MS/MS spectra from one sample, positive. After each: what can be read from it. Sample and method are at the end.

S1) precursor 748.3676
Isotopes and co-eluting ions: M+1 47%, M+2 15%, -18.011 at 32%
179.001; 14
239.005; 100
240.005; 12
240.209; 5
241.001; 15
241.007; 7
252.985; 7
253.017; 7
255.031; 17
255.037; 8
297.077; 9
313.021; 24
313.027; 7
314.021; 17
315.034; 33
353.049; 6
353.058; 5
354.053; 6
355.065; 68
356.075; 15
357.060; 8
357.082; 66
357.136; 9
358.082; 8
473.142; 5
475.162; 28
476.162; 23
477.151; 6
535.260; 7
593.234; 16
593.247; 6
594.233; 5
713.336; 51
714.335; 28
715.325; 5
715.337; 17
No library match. Ranked ion formulas (unconfirmed): C42H54NO11+ (96% of fragment height). It comes off at 1802 s. Energy setting: 15.

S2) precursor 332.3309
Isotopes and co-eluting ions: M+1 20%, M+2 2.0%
84.890; 2
89.096; 3
91.054; 25 <C7H7+>
97.076; 4
101.120; 2
122.916; 2
200.825; 2
240.269; 50 <C16H34N+>
241.272; 12
244.917; 3
316.898; 3
332.332; 100 <C23H42N+ precursor>
[M]+ of C23H42N; a weak lead is Benzyl-dimethyl-tetradecylammonium, CCCCCCCCCCCCCC[N+](C)(C)Cc1ccccc1 or something close to it. Class: Benzene and substituted derivatives. This scan alone may not settle the call. It comes off at 1803 s. Energy setting: 15.
Possible structures (probability): Benzyl-dimethyl-tetradecylammonium, CCCCCCCCCCCCCC[N+](C)(C)Cc1ccccc1 as [M]+: 53% | N-benzylhexadecan-1-amine, CCCCCCCCCCCCCCCCNCc1ccccc1 as [M+H]+: 6% | Piptamine(antibiotic), CCCCCCCCCCCCCCCN(C)Cc1ccccc1 as [M+H]+: 4% | none of these: 37%

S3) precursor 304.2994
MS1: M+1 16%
58.065; 10 <C3H8N+>
91.054; 25 <C7H7+>
92.061; 5
195.929; 4
196.944; 5
212.238; 59 <C14H30N+>
213.236; 7
213.242; 13
236.914; 3
238.999; 4
253.092; 3
304.299; 100 <C21H38N+ precursor>
Best ion formula, uncertain: C21H38N+. The call may need more than this one scan. It comes off at 1803 s. Energy setting: 15.
Possible structures for C21H38N [M]+ (probability): Benzododecinium, CCCCCCCCCCCC[N+](C)(C)Cc1ccccc1: 54% | none of these: 46%

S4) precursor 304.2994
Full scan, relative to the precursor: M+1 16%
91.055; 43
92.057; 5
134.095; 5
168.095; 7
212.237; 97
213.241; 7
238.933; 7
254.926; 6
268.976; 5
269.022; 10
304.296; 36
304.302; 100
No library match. Ranked ion formulas (unconfirmed): C21H38N+ (34% of fragment height). It comes off at 1803 s. Energy setting: 15.

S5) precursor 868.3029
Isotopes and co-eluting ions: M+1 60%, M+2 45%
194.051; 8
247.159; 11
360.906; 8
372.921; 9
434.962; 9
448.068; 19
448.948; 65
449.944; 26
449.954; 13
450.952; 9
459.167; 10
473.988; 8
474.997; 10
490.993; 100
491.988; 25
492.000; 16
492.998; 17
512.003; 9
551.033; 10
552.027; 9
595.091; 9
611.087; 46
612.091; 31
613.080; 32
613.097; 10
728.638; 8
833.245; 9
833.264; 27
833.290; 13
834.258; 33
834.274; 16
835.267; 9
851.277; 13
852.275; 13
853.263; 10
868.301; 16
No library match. No formula scored well. Losses from the precursor: NH3 to 851.277, H2O + NH3 to 833.264. It comes off at 1804 s. Energy setting: 15.

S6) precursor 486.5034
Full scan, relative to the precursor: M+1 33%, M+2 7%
91.056; 3
113.108; 2
165.088; 3
212.232; 2
212.239; 11
213.241; 7
226.251; 13 <C15H32N+>
240.268; 18 <C16H34N+>
241.271; 4
308.947; 2
381.229; 2
394.440; 52 <C27H56N+>
395.446; 21
396.440; 3
446.977; 2
448.802; 3
448.944; 5
469.178; 2
486.502; 100 <C34H64N+ precursor>
C34H64N+; most likely C34H64N as [M]+. No structure assigned. Class: Benzene and substituted derivatives. It comes off at 1810 s. Energy setting: 15.
Possible structures for C34H64N [M]+ (probability): benzyl-dimethyl-pentacosylazanium, CCCCCCCCCCCCCCCCCCCCCCCCC[N+](C)(C)Cc1ccccc1: 15% | benzyl-methyl-di(tridecyl)azanium, CCCCCCCCCCCCC[N+](C)(CCCCCCCCCCCCC)Cc1ccccc1: 10% | benzyl-tri(nonyl)azanium, CCCCCCCCC[N+](CCCCCCCCC)(CCCCCCCCC)Cc1ccccc1: 9% | none of these: 66%

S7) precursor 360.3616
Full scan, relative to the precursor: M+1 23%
91.055; 21 <C7H7+>
119.085; 4 <C9H11+>
178.963; 2
217.125; 3
226.986; 3
268.291; 12
268.300; 55 <C18H38N+>
269.301; 2
296.809; 6
306.898; 3
311.972; 4
312.934; 3
314.022; 3
326.222; 6
341.944; 5
342.963; 9
344.934; 3
360.363; 100 <C25H46N+ precursor>
[M]+ of C25H46N; a weak lead is Cetalkonium, CCCCCCCCCCCCCCCC[N+](C)(C)Cc1ccccc1 or something close to it. Class: Benzene and substituted derivatives. It comes off at 1810 s. Energy setting: 15.
Possible structures for C25H46N [M]+ (probability): Cetalkonium, CCCCCCCCCCCCCCCC[N+](C)(C)Cc1ccccc1: 54% | none of these: 46%

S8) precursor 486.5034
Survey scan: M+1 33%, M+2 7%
91.052; 3
91.056; 7
92.061; 4
137.099; 2
153.005; 5
175.107; 3
192.140; 7
194.017; 6
207.101; 5
212.235; 9 <C14H30N+>
212.242; 4
213.240; 4
226.256; 4
240.269; 17 <C16H34N+>
249.255; 3 <C18H33+>
326.240; 3
366.991; 3
394.433; 10
394.442; 55 <C27H56N+>
394.884; 5
395.080; 4
395.446; 24
396.451; 2
397.007; 2
404.980; 5
417.271; 2
429.281; 4
448.949; 5
463.756; 3
486.502; 100 <C34H64N+ precursor>
Best ion formula, uncertain: C34H64N+. This scan alone may not settle the call. It comes off at 1810 s. Energy setting: 15.
Possible structures for C34H64N [M]+ (probability): benzyl-dimethyl-pentacosylazanium, CCCCCCCCCCCCCCCCCCCCCCCCC[N+](C)(C)Cc1ccccc1: 9% | benzyl-methyl-di(tridecyl)azanium, CCCCCCCCCCCCC[N+](C)(CCCCCCCCCCCCC)Cc1ccccc1: 7% | benzyl-tri(nonyl)azanium, CCCCCCCCC[N+](CCCCCCCCC)(CCCCCCCCC)Cc1ccccc1: 6% | none of these: 78%

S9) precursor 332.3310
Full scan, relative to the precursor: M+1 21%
54.042; 2
72.017; 2
91.054; 18 <C7H7+>
97.021; 2
104.024; 2
114.023; 3
193.099; 5
240.269; 55 <C16H34N+>
241.271; 8
242.277; 3
332.332; 100 <C23H42N+ precursor>
[M]+ of C23H42N; a weak lead is Benzyl-dimethyl-tetradecylammonium, CCCCCCCCCCCCCC[N+](C)(C)Cc1ccccc1 or something close to it. Class: Benzene and substituted derivatives. This scan alone may not settle the call. It comes off at 1813 s. Energy setting: 15.
Possible structures (probability): Benzyl-dimethyl-tetradecylammonium, CCCCCCCCCCCCCC[N+](C)(C)Cc1ccccc1 as [M]+: 56% | N-benzylhexadecan-1-amine, CCCCCCCCCCCCCCCCNCc1ccccc1 as [M+H]+: 7% | Piptamine(antibiotic), CCCCCCCCCCCCCCCN(C)Cc1ccccc1 as [M+H]+: 4% | none of these: 33%

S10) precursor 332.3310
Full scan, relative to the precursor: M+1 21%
91.055; 27 <C7H7+>
240.268; 61 <C16H34N+>
241.271; 12
332.332; 100 <C23H42N+ precursor>
[M]+ of C23H42N; a weak lead is Benzyl-dimethyl-tetradecylammonium, CCCCCCCCCCCCCC[N+](C)(C)Cc1ccccc1 or something close to it. Class: Benzene and substituted derivatives. This scan alone may not settle the call. It comes off at 1814 s. Energy setting: 15.
Possible structures (probability): Benzyl-dimethyl-tetradecylammonium, CCCCCCCCCCCCCC[N+](C)(C)Cc1ccccc1 as [M]+: 56% | N-benzylhexadecan-1-amine, CCCCCCCCCCCCCCCCNCc1ccccc1 as [M+H]+: 7% | Piptamine(antibiotic), CCCCCCCCCCCCCCCN(C)Cc1ccccc1 as [M+H]+: 4% | none of these: 33%

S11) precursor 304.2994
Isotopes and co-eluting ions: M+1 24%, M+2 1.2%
91.021; 4
91.055; 34 <C7H7+>
92.058; 5
102.968; 5
121.029; 3
182.973; 3
195.030; 5
196.942; 3
210.970; 3
212.238; 73 <C14H30N+>
213.236; 8
213.242; 11
246.961; 6
251.095; 4
256.903; 3
256.948; 5
269.018; 3
286.945; 3
304.300; 100 <C21H38N+ precursor>
Best ion formula, uncertain: C21H38N+. The call may need more than this one scan. It comes off at 1814 s. Energy setting: 15.
Possible structures for C21H38N [M]+ (probability): Benzododecinium, CCCCCCCCCCCC[N+](C)(C)Cc1ccccc1: 47% | none of these: 53%

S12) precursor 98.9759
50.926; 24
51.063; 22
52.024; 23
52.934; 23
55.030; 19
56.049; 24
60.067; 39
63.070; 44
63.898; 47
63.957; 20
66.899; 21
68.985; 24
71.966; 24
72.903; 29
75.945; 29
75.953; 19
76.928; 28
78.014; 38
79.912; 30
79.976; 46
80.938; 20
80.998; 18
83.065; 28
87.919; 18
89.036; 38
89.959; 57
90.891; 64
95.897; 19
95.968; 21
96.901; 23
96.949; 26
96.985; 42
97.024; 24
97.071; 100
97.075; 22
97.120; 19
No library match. No formula scored well. The spectrum may be mixed. It comes off at 1815 s. Energy setting: 15.

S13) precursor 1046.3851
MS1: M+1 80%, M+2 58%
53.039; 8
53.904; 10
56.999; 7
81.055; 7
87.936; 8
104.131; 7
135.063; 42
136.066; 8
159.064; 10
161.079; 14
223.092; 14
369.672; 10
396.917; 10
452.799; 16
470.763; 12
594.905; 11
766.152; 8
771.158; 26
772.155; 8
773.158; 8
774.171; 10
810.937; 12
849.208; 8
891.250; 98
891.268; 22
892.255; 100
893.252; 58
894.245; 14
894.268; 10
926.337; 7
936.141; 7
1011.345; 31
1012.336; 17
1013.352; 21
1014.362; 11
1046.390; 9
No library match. No formula scored well. Losses from the precursor: CH4O to 1014.362, H2O + NH3 to 1011.345. It comes off at 1816 s. Energy setting: 15.

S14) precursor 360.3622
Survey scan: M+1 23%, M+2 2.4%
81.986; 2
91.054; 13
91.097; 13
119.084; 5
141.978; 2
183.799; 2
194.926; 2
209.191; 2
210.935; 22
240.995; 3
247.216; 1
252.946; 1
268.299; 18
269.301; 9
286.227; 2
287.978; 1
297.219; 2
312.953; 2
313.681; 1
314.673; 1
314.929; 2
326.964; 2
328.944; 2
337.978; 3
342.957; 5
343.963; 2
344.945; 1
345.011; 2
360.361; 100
Best ion formula, uncertain: C25H46N+. It comes off at 1820 s. Energy setting: 15.

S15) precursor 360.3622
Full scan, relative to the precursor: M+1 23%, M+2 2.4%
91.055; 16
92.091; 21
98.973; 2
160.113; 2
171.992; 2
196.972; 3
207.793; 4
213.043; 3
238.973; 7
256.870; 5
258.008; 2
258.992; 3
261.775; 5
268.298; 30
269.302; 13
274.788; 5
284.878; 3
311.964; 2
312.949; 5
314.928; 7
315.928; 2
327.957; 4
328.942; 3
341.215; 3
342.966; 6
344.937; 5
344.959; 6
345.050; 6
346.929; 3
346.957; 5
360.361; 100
[M]+ of C25H46N; a weak lead is Cetalkonium, CCCCCCCCCCCCCCCC[N+](C)(C)Cc1ccccc1 or something close to it. It comes off at 1820 s. Energy setting: 15.

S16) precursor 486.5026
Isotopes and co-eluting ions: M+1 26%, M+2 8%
58.063; 1
91.054; 3 <C7H7+>
147.083; 2
154.121; 2
172.131; 5
174.896; 1
207.105; 1
212.237; 7 <C14H30N+>
240.271; 8
250.935; 1
302.934; 3
303.283; 3
312.950; 1
329.959; 2
333.948; 2
349.960; 2
359.338; 1
383.996; 2
394.409; 4
394.439; 28 <C27H56N+>
394.948; 2
395.201; 1
395.443; 22
401.981; 1
420.776; 3
445.239; 2
449.011; 5
486.496; 24 <C34H64N+ precursor>
486.505; 100 <C34H64N+ precursor>
Best ion formula, uncertain: C34H64N+. This scan alone may not settle the call. It comes off at 1820 s. Energy setting: 15.
Possible structures for C34H64N [M]+ (probability): benzyl-dimethyl-pentacosylazanium, CCCCCCCCCCCCCCCCCCCCCCCCC[N+](C)(C)Cc1ccccc1: 9% | benzyl-methyl-di(tridecyl)azanium, CCCCCCCCCCCCC[N+](C)(CCCCCCCCCCCCC)Cc1ccccc1: 7% | benzyl-tri(nonyl)azanium, CCCCCCCCC[N+](CCCCCCCCC)(CCCCCCCCC)Cc1ccccc1: 6% | none of these: 78%

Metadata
Acquired on: Waters SYNAPT G2-S
